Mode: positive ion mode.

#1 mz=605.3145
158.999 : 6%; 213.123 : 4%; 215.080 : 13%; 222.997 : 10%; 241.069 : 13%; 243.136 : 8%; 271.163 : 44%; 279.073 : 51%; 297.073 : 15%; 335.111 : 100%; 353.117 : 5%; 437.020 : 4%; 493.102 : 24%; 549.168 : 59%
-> The ion is C33H51O6P2+. This scan alone may not settle the call. Much of the strong signal is not assigned to this ion. It comes off at 20.1 min.

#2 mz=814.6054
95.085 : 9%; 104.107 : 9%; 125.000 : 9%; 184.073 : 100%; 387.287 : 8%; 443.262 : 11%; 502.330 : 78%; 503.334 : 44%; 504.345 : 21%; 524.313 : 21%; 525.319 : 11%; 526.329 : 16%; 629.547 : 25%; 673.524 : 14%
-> Small ions: 104.107 C5H14NO+, 95.085 C7H11+. It comes off at 17.6 min.

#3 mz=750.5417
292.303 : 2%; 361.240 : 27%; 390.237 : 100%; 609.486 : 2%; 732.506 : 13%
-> Tentative composition C43H77NO7P+. This scan alone may not settle the call. It comes off at 20.6 min.

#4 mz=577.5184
121.051 : 7%; 123.061 : 11%; 135.042 : 15%; 137.074 : 10%; 149.060 : 11% [C9H9O2+]; 151.079 : 8%; 164.972 : 9%; 237.197 : 26%; 239.180 : 41% [C18H23+]; 247.204 : 23%; 265.194 : 100% [C20H25+]; 267.222 : 13%; 321.247 : 19%; 503.429 : 23%
-> C37H69O4+; most likely C37H70O5 as [M+H-H2O]+. No structure assigned. This scan alone may not settle the call. Confidence 0.88. It comes off at 16.7 min.

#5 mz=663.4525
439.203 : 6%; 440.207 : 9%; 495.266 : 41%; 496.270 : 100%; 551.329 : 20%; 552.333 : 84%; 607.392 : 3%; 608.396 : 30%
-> Likely Tris(2,4-di-tert-butylphenyl)phosphate, CC(C)(C)c1ccc(OP(=O)(Oc2ccc(C(C)(C)C)cc2C(C)(C)C)Oc2ccc(C(C)(C)C)cc2C(C)(C)C)c(C(C)(C)C)c1 (C42H63O4P, [M+H]+). It comes off at 21.2 min.

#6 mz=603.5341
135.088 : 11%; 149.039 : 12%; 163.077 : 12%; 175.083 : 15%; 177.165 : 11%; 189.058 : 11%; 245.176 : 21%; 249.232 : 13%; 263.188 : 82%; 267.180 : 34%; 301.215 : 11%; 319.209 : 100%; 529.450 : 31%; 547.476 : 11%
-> Tentative composition C39H71O4+. This scan alone may not settle the call. It comes off at 17.2 min.

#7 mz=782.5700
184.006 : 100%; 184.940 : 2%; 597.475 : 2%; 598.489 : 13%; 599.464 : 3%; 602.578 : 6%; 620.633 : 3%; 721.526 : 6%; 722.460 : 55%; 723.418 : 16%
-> Tentative composition C44H81NO8P+. This scan alone may not settle the call. It comes off at 19.4 min.

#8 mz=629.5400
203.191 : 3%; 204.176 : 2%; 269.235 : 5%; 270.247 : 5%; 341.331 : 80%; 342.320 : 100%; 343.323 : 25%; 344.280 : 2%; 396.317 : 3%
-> Tentative composition C41H71O4+. What was isolated is the M+2 isotope of that ion. It comes off at 17.0 min.

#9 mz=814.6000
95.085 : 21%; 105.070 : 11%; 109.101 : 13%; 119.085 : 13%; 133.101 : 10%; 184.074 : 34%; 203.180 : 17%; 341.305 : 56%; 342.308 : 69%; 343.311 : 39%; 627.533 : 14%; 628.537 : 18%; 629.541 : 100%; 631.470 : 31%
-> Small ions: 133.101 C10H13+, 119.085 C9H11+, 109.101 C8H13+, 105.070 C8H9+, 95.085 C7H11+. It comes off at 17.2 min.

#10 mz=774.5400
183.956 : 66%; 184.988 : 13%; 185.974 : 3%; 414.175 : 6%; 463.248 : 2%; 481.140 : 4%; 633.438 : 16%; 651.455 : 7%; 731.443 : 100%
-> Tentative composition C43H78NNaO7P+. This scan alone may not settle the call. Much of the strong signal is not assigned to this ion. It comes off at 22.0 min.

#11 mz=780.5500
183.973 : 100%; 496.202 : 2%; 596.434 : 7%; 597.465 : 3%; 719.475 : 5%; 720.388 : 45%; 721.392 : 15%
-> Tentative composition C44H79NO8P+. This scan alone may not settle the call. Much of the strong signal is not assigned to this ion. It comes off at 17.7 min.

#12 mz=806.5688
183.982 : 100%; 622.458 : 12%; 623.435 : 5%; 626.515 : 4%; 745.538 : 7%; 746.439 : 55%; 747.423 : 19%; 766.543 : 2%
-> Tentative composition C46H81NO8P+. This scan alone may not settle the call. Much of the strong signal is not assigned to this ion. It comes off at 18.0 min.

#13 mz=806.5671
184.029 : 70% [C8H9O3P+•]; 621.476 : 4%; 622.499 : 19%; 623.560 : 6% [C39H75O5+]; 745.535 : 10%; 746.479 : 100%; 747.533 : 28% [C44H76O7P+]
-> Tentative composition C46H81NO8P+. This scan alone may not settle the call. Confidence 0.77. It comes off at 17.7 min.

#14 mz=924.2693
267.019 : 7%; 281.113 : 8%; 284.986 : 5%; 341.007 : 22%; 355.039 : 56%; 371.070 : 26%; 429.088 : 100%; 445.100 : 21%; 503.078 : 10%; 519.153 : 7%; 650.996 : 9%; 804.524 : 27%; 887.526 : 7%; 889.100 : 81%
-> Reads as siloxane background ion. This scan alone may not settle the call. Confidence 0.93. It comes off at 17.6 min.

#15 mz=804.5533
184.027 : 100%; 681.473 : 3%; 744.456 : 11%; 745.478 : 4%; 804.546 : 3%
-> The ion is C46H79NO8P+. This scan alone may not settle the call. It comes off at 16.4 min.

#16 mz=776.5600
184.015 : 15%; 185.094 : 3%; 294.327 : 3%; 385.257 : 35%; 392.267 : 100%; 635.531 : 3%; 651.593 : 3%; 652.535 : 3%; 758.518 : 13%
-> Tentative composition C45H79NO7P+. This scan alone may not settle the call. It comes off at 21.5 min.

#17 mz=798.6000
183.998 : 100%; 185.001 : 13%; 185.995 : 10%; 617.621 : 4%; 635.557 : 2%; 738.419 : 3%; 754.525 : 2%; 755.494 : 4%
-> The ion is C45H85NO8P+. This scan alone may not settle the call. Much of the strong signal is not assigned to this ion. It comes off at 20.1 min.

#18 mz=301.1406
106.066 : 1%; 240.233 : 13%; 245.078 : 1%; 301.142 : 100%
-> Tentative composition C16H22NaO4+. It comes off at 16.7 min.

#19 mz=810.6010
184.015 : 100% [C7H7NO3P+]; 184.959 : 3%; 625.602 : 2%; 626.517 : 11% [C40H68NO4+]; 627.613 : 4%; 749.549 : 6% [C44H78O7P+]; 750.513 : 60%; 751.496 : 19%; 791.616 : 4%; 792.664 : 5%
-> C46H85NO8P+; most likely C46H84NO8P as [M+H]+. No structure assigned. Confidence 0.84. It comes off at 21.3 min.

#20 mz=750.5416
266.242 : 4%; 361.255 : 26%; 364.227 : 94% [C24H30NO2+]; 387.260 : 48%; 390.220 : 100%; 510.228 : 2%; 609.475 : 9%; 732.484 : 23%
-> Tentative composition C43H77NO7P+. Class: Glycerophospholipids. This scan alone may not settle the call. Confidence 0.77. It comes off at 20.3 min.

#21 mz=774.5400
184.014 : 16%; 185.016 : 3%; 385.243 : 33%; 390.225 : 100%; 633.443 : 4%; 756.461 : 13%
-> Tentative composition C45H77NO7P+. This scan alone may not settle the call. It comes off at 19.9 min.

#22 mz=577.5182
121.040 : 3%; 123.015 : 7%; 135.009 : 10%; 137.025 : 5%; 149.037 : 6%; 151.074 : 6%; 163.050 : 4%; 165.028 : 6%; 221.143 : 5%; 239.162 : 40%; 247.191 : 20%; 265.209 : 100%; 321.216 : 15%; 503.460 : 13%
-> The ion is C37H69O4+. This scan alone may not settle the call. Much of the strong signal is not assigned to this ion. It comes off at 16.6 min.

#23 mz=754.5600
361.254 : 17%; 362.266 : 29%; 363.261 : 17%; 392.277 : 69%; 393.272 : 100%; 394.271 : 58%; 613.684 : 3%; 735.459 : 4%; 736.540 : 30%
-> Ranked ion formulas (unconfirmed): C46H76NO7+ (78% of fragment height). Top candidate: [M+H]+ of C46H75NO7. It comes off at 21.9 min.

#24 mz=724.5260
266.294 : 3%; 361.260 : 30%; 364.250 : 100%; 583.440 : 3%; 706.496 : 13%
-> The ion is C41H75NO7P+. This scan alone may not settle the call. It comes off at 20.2 min.

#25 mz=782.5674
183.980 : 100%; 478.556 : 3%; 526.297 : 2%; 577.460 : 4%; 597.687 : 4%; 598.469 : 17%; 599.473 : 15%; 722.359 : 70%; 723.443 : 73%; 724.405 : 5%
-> Probably PC 36:4, C44H80NO8P, as [M+H]+. Much of the strong signal is not assigned to this ion. It comes off at 19.1 min.

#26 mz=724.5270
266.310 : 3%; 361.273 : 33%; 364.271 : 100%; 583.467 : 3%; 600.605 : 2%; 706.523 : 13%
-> The ion is C41H75NO7P+. It comes off at 20.4 min.

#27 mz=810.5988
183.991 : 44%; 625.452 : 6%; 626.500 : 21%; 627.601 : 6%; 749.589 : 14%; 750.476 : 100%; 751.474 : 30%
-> Tentative composition C46H85NO8P+. This scan alone may not settle the call. Much of the strong signal is not assigned to this ion. It comes off at 21.0 min.

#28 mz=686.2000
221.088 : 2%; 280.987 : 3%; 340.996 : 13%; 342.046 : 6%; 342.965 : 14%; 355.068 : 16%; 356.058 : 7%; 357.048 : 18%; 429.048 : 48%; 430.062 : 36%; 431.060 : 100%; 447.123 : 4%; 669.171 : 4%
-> Reads as siloxane background ion. This scan alone may not settle the call. Confidence 0.93. It comes off at 21.6 min.

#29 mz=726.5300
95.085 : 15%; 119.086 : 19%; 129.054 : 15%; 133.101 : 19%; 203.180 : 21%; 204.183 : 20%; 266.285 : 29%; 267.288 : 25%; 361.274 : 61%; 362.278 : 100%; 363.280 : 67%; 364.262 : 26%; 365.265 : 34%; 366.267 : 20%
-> Small ions: 133.101 C10H13+, 129.054 C6H9O3+, 119.086 C9H11+, 95.085 C7H11+. It comes off at 20.2 min.

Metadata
Organism: Homo sapiens
Instrument: LTQ Velos ETD
Study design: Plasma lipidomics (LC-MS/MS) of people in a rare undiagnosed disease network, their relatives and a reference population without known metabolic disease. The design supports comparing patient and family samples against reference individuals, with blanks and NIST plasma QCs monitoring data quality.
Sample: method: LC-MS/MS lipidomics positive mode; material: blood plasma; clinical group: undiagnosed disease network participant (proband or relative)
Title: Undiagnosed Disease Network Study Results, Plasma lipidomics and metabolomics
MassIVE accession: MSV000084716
